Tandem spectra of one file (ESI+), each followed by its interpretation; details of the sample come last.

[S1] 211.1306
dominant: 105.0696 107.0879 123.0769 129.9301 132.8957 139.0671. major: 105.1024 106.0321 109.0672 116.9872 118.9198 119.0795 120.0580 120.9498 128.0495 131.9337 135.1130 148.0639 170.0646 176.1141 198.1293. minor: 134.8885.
By mass alone: 105.1024 C4H13N2O+. No confident formula. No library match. RT 8.5 min.

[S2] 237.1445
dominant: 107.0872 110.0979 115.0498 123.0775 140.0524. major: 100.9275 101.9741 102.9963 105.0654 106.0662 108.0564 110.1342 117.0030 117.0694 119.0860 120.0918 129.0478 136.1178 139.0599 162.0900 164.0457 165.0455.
By mass alone: 105.0654 C3H9N2O2+. No confident formula. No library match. RT 8.7 min.

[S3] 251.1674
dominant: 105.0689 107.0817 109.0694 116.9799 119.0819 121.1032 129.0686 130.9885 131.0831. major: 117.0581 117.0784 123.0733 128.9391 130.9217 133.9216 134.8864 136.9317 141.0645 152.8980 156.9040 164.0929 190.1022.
No confident formula. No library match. RT 8.8 min.

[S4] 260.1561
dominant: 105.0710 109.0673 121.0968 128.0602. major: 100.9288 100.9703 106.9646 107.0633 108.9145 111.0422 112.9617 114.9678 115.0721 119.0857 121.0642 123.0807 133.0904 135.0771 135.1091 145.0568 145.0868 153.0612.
By mass alone: 121.0968 C4H13N2O2+. No confident formula. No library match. RT 8.8 min.

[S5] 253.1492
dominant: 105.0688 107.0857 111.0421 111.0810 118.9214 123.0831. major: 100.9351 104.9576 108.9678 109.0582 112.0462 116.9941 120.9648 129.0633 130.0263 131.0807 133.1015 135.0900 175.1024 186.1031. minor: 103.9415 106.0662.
Neutral losses: C6H6 to 175.1024. By mass alone: 131.0807 C5H11N2O2+. No confident formula. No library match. RT 9.0 min.

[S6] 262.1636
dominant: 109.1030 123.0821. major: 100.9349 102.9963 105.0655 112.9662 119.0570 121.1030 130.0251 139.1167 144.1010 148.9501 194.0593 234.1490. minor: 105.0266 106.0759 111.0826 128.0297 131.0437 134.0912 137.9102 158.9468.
Ion formula probably C12H24NO5+. This scan alone may not settle the call. Much of the strong signal is not assigned to this ion. RT 9.0 min.

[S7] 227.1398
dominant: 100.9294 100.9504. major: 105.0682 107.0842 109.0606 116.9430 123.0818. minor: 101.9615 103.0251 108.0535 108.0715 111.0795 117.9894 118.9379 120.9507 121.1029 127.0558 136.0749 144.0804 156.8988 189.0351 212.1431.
No confident formula. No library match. RT 9.1 min.

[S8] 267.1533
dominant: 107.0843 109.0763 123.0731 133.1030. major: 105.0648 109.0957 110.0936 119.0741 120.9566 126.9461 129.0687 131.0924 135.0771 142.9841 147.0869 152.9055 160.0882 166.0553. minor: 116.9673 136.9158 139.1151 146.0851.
By mass alone: 109.0763 C6H9N2+, 105.0648 C3H9N2O2+. No confident formula. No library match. RT 9.1 min.

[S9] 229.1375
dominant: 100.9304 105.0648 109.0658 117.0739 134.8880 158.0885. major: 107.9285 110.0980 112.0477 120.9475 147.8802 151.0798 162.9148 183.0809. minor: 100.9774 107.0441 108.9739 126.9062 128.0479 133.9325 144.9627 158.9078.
No confident formula. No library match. RT 9.4 min.

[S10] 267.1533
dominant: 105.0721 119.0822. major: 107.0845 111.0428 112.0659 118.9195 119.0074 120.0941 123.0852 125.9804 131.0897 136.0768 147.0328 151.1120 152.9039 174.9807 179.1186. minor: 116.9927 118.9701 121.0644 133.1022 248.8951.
By mass alone: 151.1120 C10H15O+, 107.0845 C8H11+. No confident formula. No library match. RT 9.4 min.

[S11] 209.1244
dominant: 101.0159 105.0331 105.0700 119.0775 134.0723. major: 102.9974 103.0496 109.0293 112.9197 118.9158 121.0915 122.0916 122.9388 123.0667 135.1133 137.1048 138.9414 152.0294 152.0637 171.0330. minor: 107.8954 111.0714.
By mass alone: 103.0496 C3H7N2O2+. No confident formula. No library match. RT 9.5 min.

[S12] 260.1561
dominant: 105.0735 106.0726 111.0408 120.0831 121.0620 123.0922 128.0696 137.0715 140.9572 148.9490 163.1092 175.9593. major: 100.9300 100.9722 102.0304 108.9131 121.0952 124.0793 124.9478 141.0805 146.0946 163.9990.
No confident formula. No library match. RT 9.5 min.

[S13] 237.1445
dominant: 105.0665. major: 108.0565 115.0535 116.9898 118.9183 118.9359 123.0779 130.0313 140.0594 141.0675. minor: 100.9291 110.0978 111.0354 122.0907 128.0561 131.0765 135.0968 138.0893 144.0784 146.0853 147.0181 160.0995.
No confident formula. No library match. RT 9.6 min.

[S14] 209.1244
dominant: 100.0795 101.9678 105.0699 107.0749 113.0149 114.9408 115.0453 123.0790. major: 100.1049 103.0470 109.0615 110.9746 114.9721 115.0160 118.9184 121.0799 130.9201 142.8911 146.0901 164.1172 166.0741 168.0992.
By mass alone: 164.1172 C9H14N3+. No confident formula. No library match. RT 9.8 min.

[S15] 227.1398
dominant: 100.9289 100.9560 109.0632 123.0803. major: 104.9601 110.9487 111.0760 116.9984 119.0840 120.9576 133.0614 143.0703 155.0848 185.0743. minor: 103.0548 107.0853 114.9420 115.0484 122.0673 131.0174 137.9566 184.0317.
By mass alone: 155.0848 C12H11+, 143.0703 C7H11O3+, 107.0853 C8H11+, 103.0548 C8H7+. No confident formula. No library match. RT 9.8 min.

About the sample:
Listed for the study as a whole: rat, mouse
Mass spectrometer: 6530 QTOF/MS
Preparation in this study: Plasma samples from orally dosed animals analysed by LC-MS/MS on an Agilent 6530 QTOF.
Material: plasma
Data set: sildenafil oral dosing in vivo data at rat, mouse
